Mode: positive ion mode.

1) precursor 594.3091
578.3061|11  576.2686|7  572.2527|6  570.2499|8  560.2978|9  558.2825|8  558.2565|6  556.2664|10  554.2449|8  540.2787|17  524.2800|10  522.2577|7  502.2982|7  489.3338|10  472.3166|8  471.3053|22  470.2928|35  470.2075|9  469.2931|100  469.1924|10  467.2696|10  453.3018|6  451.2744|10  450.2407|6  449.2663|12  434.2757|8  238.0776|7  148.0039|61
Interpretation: Precursor loses 3 H2O to 540.2787. Best ion formula, uncertain: C29H49NNaO8S+. Estimated probability 0.53. Observed at 4.1 min.

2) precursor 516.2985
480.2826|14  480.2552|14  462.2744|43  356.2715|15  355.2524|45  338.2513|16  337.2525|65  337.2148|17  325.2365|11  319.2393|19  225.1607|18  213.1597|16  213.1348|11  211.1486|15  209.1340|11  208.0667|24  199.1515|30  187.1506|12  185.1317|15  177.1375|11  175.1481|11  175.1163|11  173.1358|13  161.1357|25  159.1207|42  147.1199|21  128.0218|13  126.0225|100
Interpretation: Tentatively taurohyocholic acid, CC(CCC(=O)NCCS(=O)(=O)O)C1CCC2C3C(O)C(O)C4CC(O)CCC4(C)C3CCC12C (C26H45NO7S, [M+H]+). Estimated probability 0.69. Observed at 4.1 min.
Possible structures for C26H45NO7S [M+H]+ (probability): taurohyocholic acid, CC(CCC(=O)NCCS(=O)(=O)O)C1CCC2C3C(O)C(O)C4CC(O)CCC4(C)C3CCC12C, p=69%; other, p=31%

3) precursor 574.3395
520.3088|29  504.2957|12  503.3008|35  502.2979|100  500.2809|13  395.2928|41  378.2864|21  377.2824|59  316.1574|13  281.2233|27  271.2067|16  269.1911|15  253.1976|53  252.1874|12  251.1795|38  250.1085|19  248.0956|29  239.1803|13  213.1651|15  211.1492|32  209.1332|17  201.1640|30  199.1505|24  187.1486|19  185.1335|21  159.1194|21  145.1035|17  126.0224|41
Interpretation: Precursor loses 3 H2O to 520.3088. Assigned ions: 502.2979 C29H44NO4S+, 377.2824 C27H37O+. [M+H]+ of C29H51NO8S; probably CC(CCC(O)C(C)C(=O)NCCS(=O)(=O)O)C1CCC2C3C(O)CC4CC(O)CCC4(C)C3CC(O)C12C or a near isomer. Likely class: Steroids and steroid derivatives. Estimated probability 0.82. Observed at 4.2 min.

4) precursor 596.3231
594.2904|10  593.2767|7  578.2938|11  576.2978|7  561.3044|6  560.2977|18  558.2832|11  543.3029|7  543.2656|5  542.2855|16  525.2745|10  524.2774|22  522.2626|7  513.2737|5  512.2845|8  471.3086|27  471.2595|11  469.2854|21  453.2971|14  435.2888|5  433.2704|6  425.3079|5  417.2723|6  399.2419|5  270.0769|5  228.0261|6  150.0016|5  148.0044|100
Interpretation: Main product ions: 543.3029 C28H47O8S+, 471.2595 C28H39O4S+, 148.0044 C2H7NNaO3S+. Best ion formula, uncertain: C29H51NNaO8S+. Estimated probability 0.80. Observed at 4.2 min.

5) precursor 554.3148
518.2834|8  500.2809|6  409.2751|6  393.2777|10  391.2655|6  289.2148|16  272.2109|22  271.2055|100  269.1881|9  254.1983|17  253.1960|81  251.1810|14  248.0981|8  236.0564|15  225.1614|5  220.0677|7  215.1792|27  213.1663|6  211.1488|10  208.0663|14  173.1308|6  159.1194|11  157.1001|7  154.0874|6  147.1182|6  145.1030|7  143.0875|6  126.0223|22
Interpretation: The ion is C29H48NO7S+. This scan alone may not settle the call. Estimated probability 0.96. Observed at 4.2 min.

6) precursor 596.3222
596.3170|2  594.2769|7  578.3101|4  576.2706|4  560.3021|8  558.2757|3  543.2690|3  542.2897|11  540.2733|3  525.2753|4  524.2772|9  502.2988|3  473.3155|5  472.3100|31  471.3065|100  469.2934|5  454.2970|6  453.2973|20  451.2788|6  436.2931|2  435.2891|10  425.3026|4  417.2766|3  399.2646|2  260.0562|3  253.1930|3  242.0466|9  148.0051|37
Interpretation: Precursor loses 3 H2O to 542.2897. Tentatively CC(CCC(O)C(C)C(=O)NCCS(=O)(=O)O)C1CCC2C3C(O)CC4CC(O)CCC4(C)C3CC(O)C12C or a related isomer (C29H51NO8S, [M+Na]+). Estimated probability 0.69. Observed at 4.3 min.

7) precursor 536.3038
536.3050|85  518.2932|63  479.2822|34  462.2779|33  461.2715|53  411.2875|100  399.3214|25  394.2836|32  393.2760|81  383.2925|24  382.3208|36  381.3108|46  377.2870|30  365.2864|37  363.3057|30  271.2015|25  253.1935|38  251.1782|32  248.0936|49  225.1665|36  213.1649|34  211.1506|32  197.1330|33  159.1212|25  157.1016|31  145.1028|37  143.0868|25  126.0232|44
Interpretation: Precursor loses H2O to 518.2932, C2H5NO2 to 461.2715. Tentative formulas, best first: C29H46NO6S+ (100% of fragment height). If C29H46NO6S+: main product ions: 518.2932 C29H44NO5S+, 461.2715 C27H41O4S+, 411.2875 C27H39O3+, 393.2760 C27H37O2+. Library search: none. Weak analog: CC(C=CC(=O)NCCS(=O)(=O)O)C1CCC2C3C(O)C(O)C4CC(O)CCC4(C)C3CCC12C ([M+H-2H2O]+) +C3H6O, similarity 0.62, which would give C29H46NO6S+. Observed at 4.4 min.

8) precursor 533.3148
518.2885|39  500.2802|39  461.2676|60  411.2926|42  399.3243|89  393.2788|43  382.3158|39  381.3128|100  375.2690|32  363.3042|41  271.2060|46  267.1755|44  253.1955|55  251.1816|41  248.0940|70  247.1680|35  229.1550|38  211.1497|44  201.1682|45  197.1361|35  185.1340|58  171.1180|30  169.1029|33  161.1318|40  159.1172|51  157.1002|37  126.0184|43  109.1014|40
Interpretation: Best ion formula, uncertain: C27H49O8S+. Estimated probability 0.90. Observed at 4.4 min.

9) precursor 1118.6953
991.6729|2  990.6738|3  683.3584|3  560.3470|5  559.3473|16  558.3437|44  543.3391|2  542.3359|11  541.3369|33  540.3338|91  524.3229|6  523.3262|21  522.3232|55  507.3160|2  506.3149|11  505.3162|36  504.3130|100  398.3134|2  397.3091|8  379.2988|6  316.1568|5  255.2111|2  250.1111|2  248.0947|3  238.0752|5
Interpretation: The ion is C52H104N5O16S2+. Another ion of the same compound would help confirm this. Some main peaks are unassigned, so the spectrum may be mixed. Observed at 4.5 min.

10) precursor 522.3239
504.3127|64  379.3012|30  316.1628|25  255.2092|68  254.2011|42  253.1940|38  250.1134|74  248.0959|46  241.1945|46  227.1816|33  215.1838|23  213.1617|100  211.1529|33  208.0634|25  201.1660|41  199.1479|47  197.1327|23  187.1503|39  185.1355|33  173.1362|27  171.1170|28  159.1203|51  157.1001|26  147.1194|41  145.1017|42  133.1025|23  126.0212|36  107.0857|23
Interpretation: Precursor loses H2O to 504.3127. Ion C29H48NO5S+, likely [M+H-2H2O]+ of C29H51NO7S; structure open. Estimated probability 0.77. Observed at 4.6 min.
Possible structures for C29H51NO7S [M+H-2H2O]+ (probability): CC(CCCC(C)C1C(O)CC2C3C(O)CC4CC(O)CCC4(C)C3CCC21C)C(=O)NCCS(=O)(=O)O (in silico), p=17%; CC(CCCC(C)C1CCC2C3C(O)CC4CC(O)CCC4(C)C3CC(O)C12C)C(=O)NCCS(=O)(=O)O, p=4%; CC(CCCC(C)C1CCC2C3C(O)CC4CC(O)CC(O)C4(C)C3CCC12C)C(=O)NCCS(=O)(=O)O, p=3%; other, p=76%

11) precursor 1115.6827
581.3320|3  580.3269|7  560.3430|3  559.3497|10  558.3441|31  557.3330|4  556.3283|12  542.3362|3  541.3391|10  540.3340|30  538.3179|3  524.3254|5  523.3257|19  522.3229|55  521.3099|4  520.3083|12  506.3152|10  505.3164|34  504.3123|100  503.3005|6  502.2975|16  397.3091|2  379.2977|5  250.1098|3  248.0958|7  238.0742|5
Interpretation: The ion is C58H103N2O14S2+. Observed at 4.8 min.

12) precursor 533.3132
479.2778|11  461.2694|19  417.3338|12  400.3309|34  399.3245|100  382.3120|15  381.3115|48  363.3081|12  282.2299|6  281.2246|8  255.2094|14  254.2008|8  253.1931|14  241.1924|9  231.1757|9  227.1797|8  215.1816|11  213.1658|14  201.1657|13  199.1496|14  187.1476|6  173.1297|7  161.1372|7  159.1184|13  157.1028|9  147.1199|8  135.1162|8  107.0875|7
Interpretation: The ion is C27H49O8S+. Some main peaks are unassigned, so the spectrum may be mixed. Observed at 4.8 min.

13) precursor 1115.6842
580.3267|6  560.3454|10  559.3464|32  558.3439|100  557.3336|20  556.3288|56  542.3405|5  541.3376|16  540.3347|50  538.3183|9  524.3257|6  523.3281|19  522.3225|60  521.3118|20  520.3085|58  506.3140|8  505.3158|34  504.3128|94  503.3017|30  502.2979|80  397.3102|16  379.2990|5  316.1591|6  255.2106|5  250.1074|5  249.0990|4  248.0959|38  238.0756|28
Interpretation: Best ion formula, uncertain: C58H103N2O14S2+. Some main peaks are unassigned, so the spectrum may be mixed. Observed at 4.8 min.

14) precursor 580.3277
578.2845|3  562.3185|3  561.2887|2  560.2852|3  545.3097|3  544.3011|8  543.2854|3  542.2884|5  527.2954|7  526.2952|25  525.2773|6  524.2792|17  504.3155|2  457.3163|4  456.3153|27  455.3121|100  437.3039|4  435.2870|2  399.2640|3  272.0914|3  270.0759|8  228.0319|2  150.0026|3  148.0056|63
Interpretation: Precursor loses 3 H2O to 526.2952. Fragment formulas: 527.2954 C26H48NaO7S+, 148.0056 C4H6NO3S+. Ion C29H51NNaO7S+, likely [M+Na]+ of C29H51NO7S; structure open. Likely class: Steroids and steroid derivatives. Estimated probability 0.81. Observed at 4.8 min.
Possible structures for C29H51NO7S [M+Na]+ (probability): CC(CCCC(C)C1CCC2C3C(O)CC4CC(O)CCC4(C)C3CC(O)C12C)C(=O)NCCS(=O)(=O)O, p=6%; CC(CCCC(C)C1C(O)CC2C3C(O)CC4CC(O)CCC4(C)C3CCC21C)C(=O)NCCS(=O)(=O)O (in silico), p=4%; CC(CCC(O)C(C)C1CCC2C3CCC4CC(O)CCC4(C)C3CC(O)C12C)C(=O)NCCS(=O)(=O)O (in silico), p=3%; other, p=87%

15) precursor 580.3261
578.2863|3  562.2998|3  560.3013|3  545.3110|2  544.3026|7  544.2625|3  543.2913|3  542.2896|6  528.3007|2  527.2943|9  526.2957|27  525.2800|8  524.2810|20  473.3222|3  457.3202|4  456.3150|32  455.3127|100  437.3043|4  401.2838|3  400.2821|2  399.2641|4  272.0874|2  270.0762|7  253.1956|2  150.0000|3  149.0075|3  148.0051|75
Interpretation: Precursor loses 3 H2O to 526.2957. Ion C29H51NNaO7S+, likely [M+Na]+ of C29H51NO7S; structure open. Estimated probability 0.81. Observed at 4.8 min.
Possible structures for C29H51NO7S [M+Na]+ (probability): CC(CCCC(C)C1CCC2C3C(O)CC4CC(O)CCC4(C)C3CC(O)C12C)C(=O)NCCS(=O)(=O)O, p=6%; CC(CCCC(C)C1C(O)CC2C3C(O)CC4CC(O)CCC4(C)C3CCC21C)C(=O)NCCS(=O)(=O)O (in silico), p=4%; CC(CCC(O)C(C)C1CCC2C3CCC4CC(O)CCC4(C)C3CC(O)C12C)C(=O)NCCS(=O)(=O)O (in silico), p=3%; other, p=87%

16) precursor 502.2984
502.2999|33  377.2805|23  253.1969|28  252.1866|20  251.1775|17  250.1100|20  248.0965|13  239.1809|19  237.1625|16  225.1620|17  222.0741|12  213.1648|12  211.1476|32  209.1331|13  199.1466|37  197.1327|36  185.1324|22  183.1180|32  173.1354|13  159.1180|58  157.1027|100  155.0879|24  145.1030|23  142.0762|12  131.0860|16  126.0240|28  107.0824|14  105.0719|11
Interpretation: Best ion formula, uncertain: C29H44NO4S+. Possibly formed in the source. Estimated probability 0.77. Observed at 4.9 min.

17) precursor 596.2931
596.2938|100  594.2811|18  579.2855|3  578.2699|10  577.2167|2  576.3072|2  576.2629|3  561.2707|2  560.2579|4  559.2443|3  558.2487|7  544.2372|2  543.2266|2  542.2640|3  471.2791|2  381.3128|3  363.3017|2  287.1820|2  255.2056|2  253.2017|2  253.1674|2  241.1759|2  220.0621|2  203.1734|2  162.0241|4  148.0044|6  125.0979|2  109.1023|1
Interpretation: Precursor loses 3 H2O to 542.2640. Low-mass fragments fit 109.1023 C8H13+. No formula scored well. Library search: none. Observed at 4.9 min.

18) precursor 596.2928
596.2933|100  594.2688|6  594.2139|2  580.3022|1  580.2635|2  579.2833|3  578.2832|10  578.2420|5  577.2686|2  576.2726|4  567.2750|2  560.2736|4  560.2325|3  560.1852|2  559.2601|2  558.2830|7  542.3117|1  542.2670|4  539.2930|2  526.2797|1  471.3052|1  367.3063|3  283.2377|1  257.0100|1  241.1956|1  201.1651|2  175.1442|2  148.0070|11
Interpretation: Precursor loses H2O to 578.2832, 2 H2O to 560.2736. No formula scored well. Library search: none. Observed at 4.9 min.

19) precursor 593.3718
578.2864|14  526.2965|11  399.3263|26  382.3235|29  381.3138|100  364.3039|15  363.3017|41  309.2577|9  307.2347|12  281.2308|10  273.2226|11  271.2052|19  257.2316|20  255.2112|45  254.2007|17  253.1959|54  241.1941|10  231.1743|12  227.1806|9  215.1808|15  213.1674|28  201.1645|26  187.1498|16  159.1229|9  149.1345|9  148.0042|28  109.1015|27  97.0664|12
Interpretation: Best ion formula, uncertain: C33H53O9+. This scan alone may not settle the call. Estimated probability 0.77. Observed at 5.0 min.

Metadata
Source given for the study: animalia
Mass spectrometer: maXis
Preparation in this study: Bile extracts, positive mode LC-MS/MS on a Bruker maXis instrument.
Run details: material: bile; method: positive mode LC-MS/MS, maXis
Data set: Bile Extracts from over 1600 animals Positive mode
